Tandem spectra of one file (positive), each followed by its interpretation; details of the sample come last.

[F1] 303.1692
intense (above 30% of base peak): 126.0911 [C7H12NO+], 150.0911 [C9H12NO+], 178.0859 [C10H12NO2+], 257.1273 [C15H17N2O2+ loss of C2H6O], 275.1746 [C16H23N2O2+ loss of CO], 285.1228
moderate (5-30%): 83.0853 [C6H11+], 108.0806 [C7H10N+], 136.0755 [C8H10NO+], 233.1642 [C14H21N2O+ loss of C3H2O2], 243.1123 [C14H15N2O2+ loss of C3H8O], 257.0998, 261.1591 [C15H21N2O2+ loss of C2H2O], 285.1575, 293.1850, 303.1691 [C17H23N2O3+ precursor]
faint (below 5%): 55.0544 [C4H7+]
Annotation: Composition C17H23N2O3+; not identified further. This scan alone may not settle the call. Confidence 0.95. Eluted at 695 s.

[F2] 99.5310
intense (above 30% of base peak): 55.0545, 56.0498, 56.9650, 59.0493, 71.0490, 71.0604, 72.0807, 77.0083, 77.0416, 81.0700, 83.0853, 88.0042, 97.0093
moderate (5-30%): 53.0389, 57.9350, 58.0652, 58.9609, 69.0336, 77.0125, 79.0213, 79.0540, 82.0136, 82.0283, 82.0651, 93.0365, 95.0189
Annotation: No confident formula. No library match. Eluted at 692 s.

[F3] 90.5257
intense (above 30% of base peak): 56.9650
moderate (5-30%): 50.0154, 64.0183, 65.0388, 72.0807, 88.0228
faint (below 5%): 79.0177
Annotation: No confident formula. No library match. Eluted at 685 s.

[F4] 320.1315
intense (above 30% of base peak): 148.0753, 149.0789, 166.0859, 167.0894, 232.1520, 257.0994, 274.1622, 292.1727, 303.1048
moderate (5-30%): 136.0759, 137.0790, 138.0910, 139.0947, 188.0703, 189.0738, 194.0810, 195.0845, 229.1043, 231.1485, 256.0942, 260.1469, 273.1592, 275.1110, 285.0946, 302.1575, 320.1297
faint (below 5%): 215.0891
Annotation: Losses from the precursor: NH3 to 303.1048, H2O + NH3 to 285.0946. Low-mass fragments fit 138.0910 C8H12NO+, 136.0759 C8H10NO+. No confident formula. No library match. Eluted at 683 s.

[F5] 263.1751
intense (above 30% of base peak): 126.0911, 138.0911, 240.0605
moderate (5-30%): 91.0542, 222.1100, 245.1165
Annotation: Low-mass fragments fit 138.0911 C8H12NO+, 126.0911 C7H12NO+, 91.0542 C7H7+. No confident formula. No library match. Eluted at 695 s.

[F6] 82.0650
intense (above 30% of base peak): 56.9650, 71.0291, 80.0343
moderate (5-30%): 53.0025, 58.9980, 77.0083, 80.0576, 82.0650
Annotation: Composition C5H8N+; not identified further. This ion alone may not settle the call. Some main peaks are unassigned, so the spectrum may be mixed. Eluted at 689 s.

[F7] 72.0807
intense (above 30% of base peak): 55.0545 [C4H7+ loss of NH3], 72.0807 [C4H10N+ precursor]
moderate (5-30%): 57.0575
Annotation: C4H10N+; most likely C4H9N as [M+H]+. No structure assigned. Confidence 0.92. Eluted at 692 s.
Candidates, with the chance of each: Pyrrolidine, C1CCNC1 as [M+H]+ (0.38); 1-amino-2-methylpropan-2-ol, CC(C)(O)CN as [M+H-H2O]+ (0.05); other (0.57)

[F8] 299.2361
intense (above 30% of base peak): 107.0489 [C7H7O+], 257.1277, 281.2261 [C21H29+ loss of H2O], 299.2360 [C21H31O+ precursor]
moderate (5-30%): 81.0696 [C6H9+], 83.0854 [C6H11+], 95.0852 [C7H11+], 106.9448, 121.1011 [C9H13+], 126.0913, 133.1010 [C10H13+], 135.1167 [C10H15+], 145.1016 [C11H13+], 147.1167 [C11H15+], 148.0760, 149.1313 [C11H17+], 151.1118 [C10H15O+], 157.1005 [C12H13+], 159.1168 [C12H15+], 161.1319 [C12H17+], 172.0682, 175.1121 [C12H15O+], 175.1480 [C13H19+], 229.1324, 239.0698, 239.1798 [C18H23+ loss of C3H8O], 253.0852, 253.1944 [C19H25+ loss of C2H6O], 271.1427, 281.0809, 281.1616
faint (below 5%): 71.0173
Annotation: C21H31O+; most likely C21H30O as [M+H]+. No structure assigned. Class: Steroids and steroid derivatives. Confidence 0.70. Eluted at 684 s.
Candidates, with the chance of each: CC(=O)C1CCC2C3CC=C4C=CCCC4(C)C3CCC12C as [M+H]+ (0.14); C=CC12CCC(C)=CC1=CCC1C2CCC2(C)C(O)CCC12 as [M+H]+ (0.05); pregnenolone, CC(=O)C1CCC2C3CC=C4CC(O)CCC4(C)C3CCC12C as [M+H-H2O]+ (0.05); other (0.76)

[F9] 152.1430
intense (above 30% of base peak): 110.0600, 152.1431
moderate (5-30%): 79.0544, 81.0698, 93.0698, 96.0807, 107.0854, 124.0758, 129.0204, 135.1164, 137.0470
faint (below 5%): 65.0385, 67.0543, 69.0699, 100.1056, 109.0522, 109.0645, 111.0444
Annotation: Composition C10H18N+; not identified further. Eluted at 689 s.

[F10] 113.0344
intense (above 30% of base peak): 113.0343 [C4H5N2O2+ precursor]
moderate (5-30%): 69.0447 [C3H5N2+ loss of CO2], 70.0287 [C3H4NO+ loss of HNCO], 71.9402, 96.0077 [C4H2NO2+ loss of NH3], 96.0805
faint (below 5%): 57.0337 [C3H5O+ loss of CN2O], 67.0543, 69.0335, 70.0651, 71.9516, 89.9506, 90.0008, 95.0240 [C4H3N2O+ loss of H2O], 95.0487, 99.0059
Annotation: [M+H]+ of C4H4N2O2; best candidate, uncertain: Uracil, O=c1cc[nH]c(=O)[nH]1. Confidence 0.63. Eluted at 695 s.
Candidates for C4H4N2O2 [M+H]+, with the chance of each: Uracil, O=c1cc[nH]c(=O)[nH]1 (0.63); other (0.37)

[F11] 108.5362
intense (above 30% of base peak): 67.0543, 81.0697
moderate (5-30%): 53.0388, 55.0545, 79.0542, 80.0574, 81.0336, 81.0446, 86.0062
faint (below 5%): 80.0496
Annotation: No confident formula. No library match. Eluted at 686 s.

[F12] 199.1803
intense (above 30% of base peak): 74.0963 [C4H12N+], 100.0755 [C5H10NO+ loss of C6H13N], 199.1799 [C11H23N2O+ precursor]
moderate (5-30%): 83.0853 [C6H11+], 93.0698 [C7H9+], 136.1202, 153.1465, 154.1307, 171.1570
faint (below 5%): 158.0013, 171.0867
Annotation: C11H23N2O+; most likely C11H22N2O as [M+H]+. No structure assigned. Class: Organic carbonic acids and derivatives. This scan alone may not settle the call. Confidence 0.90. Eluted at 688 s.
Candidates for C11H22N2O [M+H]+, with the chance of each: 3-cyclohexyl-1,1-diethylurea, CCN(CC)C(=O)NC1CCCCC1 (0.38); 3-(cyclopentylmethyl)-1,1-diethylurea, CCN(CC)C(=O)NCC1CCCC1 (0.06); other (0.56)

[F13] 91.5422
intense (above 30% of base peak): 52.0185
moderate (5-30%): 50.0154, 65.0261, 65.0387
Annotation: No confident formula. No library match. Eluted at 681 s.

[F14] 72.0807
intense (above 30% of base peak): 55.0545 [C4H7+ loss of NH3], 72.0807 [C4H10N+ precursor]
moderate (5-30%): 57.0575
Annotation: C4H10N+; most likely C4H9N as [M+H]+. No structure assigned. Confidence 0.92. Eluted at 685 s.
Candidates, with the chance of each: Pyrrolidine, C1CCNC1 as [M+H]+ (0.38); 1-amino-2-methylpropan-2-ol, CC(C)(O)CN as [M+H-H2O]+ (0.05); other (0.57)

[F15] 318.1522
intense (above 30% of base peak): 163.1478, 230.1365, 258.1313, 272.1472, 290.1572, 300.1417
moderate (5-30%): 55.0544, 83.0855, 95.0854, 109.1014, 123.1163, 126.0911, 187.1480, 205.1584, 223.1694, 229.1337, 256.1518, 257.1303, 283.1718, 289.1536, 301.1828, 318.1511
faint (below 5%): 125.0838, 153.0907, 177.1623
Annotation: Composition C17H21N2O4+; not identified further. The selected precursor is its M+1 isotope peak. Eluted at 685 s.

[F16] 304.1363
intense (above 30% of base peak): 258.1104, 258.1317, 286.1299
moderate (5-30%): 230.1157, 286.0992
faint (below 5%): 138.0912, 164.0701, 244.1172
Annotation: Ion formula probably C16H19N2O4+. The selected precursor is its M+1 isotope peak. Eluted at 692 s.

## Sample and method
Species: Homo sapiens
Sample: treatment: omnivore diet; material: stool; extract: lyophilized; method: LC-MS/MS positive, data-dependent MS2 setting IE2
Project: Metabolomic Profiling of Biological Reference Materials using a Multi-Platform High Resolution Mass Spectrometric Approach
